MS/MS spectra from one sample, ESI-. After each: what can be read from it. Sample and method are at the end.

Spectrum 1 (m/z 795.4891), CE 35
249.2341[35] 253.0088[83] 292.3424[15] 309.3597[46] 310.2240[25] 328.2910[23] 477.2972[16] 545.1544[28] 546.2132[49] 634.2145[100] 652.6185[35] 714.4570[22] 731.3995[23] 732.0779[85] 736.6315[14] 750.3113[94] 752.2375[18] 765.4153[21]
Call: Tentative composition C43H71O13-. A better scan would help confirm this. Much of the strong signal is not assigned to this ion. Retention time: 5138 s.

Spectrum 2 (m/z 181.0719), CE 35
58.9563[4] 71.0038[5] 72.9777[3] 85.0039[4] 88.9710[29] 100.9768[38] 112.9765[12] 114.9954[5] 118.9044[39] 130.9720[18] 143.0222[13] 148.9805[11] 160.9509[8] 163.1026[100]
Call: Tentative composition C6H13O6-. A better scan would help confirm this. Much of the strong signal is not assigned to this ion. The spectrum may be mixed. Retention time: 5138 s.

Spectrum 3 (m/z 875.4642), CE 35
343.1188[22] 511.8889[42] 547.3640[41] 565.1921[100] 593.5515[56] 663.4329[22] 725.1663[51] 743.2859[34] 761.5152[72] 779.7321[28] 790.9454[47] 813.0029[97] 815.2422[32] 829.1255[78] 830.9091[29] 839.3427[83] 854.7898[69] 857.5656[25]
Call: Tentative composition C43H71O18-. Much of the strong signal is not assigned to this ion. Retention time: 5153 s.

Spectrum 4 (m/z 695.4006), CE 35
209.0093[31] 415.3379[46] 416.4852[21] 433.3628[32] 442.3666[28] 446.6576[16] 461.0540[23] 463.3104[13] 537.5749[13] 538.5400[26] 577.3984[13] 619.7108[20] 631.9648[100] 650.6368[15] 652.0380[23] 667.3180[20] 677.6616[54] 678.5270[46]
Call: Tentative composition C37H59O12-. Much of the strong signal is not assigned to this ion. Retention time: 5153 s.

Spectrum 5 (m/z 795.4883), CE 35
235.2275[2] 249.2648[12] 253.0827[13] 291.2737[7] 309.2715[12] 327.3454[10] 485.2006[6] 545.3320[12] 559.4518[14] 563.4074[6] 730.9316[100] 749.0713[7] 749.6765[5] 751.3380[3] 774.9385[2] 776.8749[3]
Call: Tentative composition C43H71O13-. A better scan would help confirm this. Much of the strong signal is not assigned to this ion. Retention time: 5156 s.

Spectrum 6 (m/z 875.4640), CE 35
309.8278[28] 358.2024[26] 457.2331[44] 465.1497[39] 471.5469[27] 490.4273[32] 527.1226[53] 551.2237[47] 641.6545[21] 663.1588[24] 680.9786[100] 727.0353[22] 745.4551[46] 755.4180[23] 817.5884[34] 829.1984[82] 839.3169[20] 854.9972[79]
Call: Tentative composition C43H71O18-. A better scan would help confirm this. Much of the strong signal is not assigned to this ion. Retention time: 5160 s.

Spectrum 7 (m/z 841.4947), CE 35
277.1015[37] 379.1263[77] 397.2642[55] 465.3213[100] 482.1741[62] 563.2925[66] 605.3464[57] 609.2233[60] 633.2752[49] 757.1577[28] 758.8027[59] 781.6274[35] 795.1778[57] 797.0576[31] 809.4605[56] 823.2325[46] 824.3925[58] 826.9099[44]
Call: Tentative composition C44H73O15-. Much of the strong signal is not assigned to this ion. Retention time: 5162 s.

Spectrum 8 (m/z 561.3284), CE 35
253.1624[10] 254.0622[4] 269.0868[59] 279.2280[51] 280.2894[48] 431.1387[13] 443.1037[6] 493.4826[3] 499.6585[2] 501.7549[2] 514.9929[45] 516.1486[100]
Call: Tentative composition C28H49O11-. This ion alone may not settle the call. Much of the strong signal is not assigned to this ion. Retention time: 5169 s.

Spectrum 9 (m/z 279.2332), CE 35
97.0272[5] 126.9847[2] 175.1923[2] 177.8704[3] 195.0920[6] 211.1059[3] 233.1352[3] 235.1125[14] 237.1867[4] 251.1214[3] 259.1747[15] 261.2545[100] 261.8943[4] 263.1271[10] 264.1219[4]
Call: Tentative composition C18H31O2-. A better scan would help confirm this. Much of the strong signal is not assigned to this ion. Retention time: 5172 s.

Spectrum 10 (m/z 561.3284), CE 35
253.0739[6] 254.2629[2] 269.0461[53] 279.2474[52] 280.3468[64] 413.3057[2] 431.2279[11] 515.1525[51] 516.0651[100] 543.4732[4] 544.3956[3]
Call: Tentative composition C28H49O11-. This ion alone may not settle the call. Much of the strong signal is not assigned to this ion. Retention time: 5174 s.

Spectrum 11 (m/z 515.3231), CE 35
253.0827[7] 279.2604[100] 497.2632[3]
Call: Tentative composition C27H47O9-. A better scan would help confirm this. Much of the strong signal is not assigned to this ion. Retention time: 5175 s.

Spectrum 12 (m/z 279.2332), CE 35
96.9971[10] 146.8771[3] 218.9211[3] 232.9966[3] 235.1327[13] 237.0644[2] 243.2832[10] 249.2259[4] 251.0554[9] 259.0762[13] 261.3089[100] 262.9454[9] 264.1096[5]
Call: Tentative composition C18H31O2-. A better scan would help confirm this. Much of the strong signal is not assigned to this ion. Retention time: 5178 s.

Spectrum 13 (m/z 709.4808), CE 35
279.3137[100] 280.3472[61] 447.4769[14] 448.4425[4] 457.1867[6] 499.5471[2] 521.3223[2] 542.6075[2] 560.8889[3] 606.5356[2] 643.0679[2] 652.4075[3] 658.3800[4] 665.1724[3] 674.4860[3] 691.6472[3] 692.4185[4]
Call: Tentative composition C40H70O8P-. A better scan would help confirm this. Much of the strong signal is not assigned to this ion. Retention time: 5188 s.

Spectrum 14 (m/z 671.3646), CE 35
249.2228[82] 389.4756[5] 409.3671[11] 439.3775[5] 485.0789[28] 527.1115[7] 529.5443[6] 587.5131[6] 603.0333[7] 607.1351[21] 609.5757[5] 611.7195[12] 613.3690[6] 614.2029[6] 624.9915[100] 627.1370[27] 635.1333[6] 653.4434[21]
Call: Tentative composition C34H55O13-. Much of the strong signal is not assigned to this ion. Retention time: 5193 s.

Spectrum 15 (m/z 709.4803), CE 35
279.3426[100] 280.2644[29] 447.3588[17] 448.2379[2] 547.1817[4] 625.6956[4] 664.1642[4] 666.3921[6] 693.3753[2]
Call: Tentative composition C40H70O8P-. A better scan would help confirm this. Much of the strong signal is not assigned to this ion. Retention time: 5194 s.

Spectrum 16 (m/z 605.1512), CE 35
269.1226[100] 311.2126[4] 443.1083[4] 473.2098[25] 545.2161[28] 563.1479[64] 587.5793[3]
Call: Tentative composition C28H29O15-. A better scan would help confirm this. Much of the strong signal is not assigned to this ion. Retention time: 5199 s.

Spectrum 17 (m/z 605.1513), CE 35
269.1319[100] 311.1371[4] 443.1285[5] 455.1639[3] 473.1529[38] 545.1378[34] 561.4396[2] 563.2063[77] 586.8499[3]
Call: Tentative composition C28H29O15-. A better scan would help confirm this. Much of the strong signal is not assigned to this ion. Retention time: 5202 s.

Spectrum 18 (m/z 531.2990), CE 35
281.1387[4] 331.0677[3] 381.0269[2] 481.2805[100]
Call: Candidate ion formulas, none certain: C27H47O8S-, score 0.71. The first would be C27H48O8S as [M-H]-. Retention time: 5220 s.

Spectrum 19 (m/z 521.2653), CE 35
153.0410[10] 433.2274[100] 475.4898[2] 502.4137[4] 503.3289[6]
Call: Candidate ion formulas, none certain: C30H37N2O6-, score 0.62. The first would be C30H38N2O6 as [M-H]-. Retention time: 5222 s.

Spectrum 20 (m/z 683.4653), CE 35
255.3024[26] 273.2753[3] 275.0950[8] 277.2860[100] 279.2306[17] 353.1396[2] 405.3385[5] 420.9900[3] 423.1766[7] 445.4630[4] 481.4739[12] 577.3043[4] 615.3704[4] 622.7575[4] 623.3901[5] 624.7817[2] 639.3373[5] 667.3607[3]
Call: Tentative composition C38H68O8P-. Much of the strong signal is not assigned to this ion. Retention time: 5226 s.

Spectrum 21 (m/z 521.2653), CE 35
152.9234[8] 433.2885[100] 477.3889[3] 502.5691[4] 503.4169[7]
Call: Candidate ion formulas, none certain: C28H42O7P-, score 0.09. Retention time: 5228 s.

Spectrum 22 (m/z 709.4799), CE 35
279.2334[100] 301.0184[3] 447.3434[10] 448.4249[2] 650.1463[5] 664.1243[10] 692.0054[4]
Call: Likely CCCCCC=CCC=CCCCCCCCC(=O)OCC(COP(=O)(O)OC)OC(=O)CCCCCCCC=CCC=CCCCCC or a close isomer (C40H71O8P, [M-H]-). Retention time: 5228 s.
Possible structures for C40H71O8P [M-H]- (probability): CCCCC=CCC=CCCCCCCCC(=O)OCC(COP(=O)(O)OCC)OC(=O)CCCCCCCC=CCC=CCCCCC (0.08); CCCCCC=CCC=CCCCCCCCC(=O)OCC(COP(=O)(O)OC)OC(=O)CCCCCCCC=CCC=CCCCCC (0.05); none of these (0.87)
Peak assignments: 279.2334 C18H31O2-

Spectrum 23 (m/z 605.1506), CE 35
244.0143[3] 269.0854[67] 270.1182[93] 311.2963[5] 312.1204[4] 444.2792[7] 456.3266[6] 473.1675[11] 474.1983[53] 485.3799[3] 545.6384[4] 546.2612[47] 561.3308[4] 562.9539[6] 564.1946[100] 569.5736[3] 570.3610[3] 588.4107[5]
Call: Tentative composition C28H29O15-. A better scan would help confirm this. Much of the strong signal is not assigned to this ion. Retention time: 5231 s.

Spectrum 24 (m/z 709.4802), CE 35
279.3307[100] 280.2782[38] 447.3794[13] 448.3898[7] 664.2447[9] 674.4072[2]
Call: Tentative composition C40H70O8P-. A better scan would help confirm this. Much of the strong signal is not assigned to this ion. Retention time: 5231 s.

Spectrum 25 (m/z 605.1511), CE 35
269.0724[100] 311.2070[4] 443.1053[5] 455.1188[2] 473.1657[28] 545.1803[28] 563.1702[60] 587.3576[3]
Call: Tentative composition C28H29O15-. A better scan would help confirm this. Much of the strong signal is not assigned to this ion. Retention time: 5239 s.

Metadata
Listed for the study as a whole: Petroselinum crispum, blank sample
Instrument: LTQ-FT (Thermo Fisher Scientific)
Sample: treatment: greenhouse grown, 15N labeled; tissue: shoot; organism: Petroselinum crispum
Study: LC-MS analysis of parsley
Accession: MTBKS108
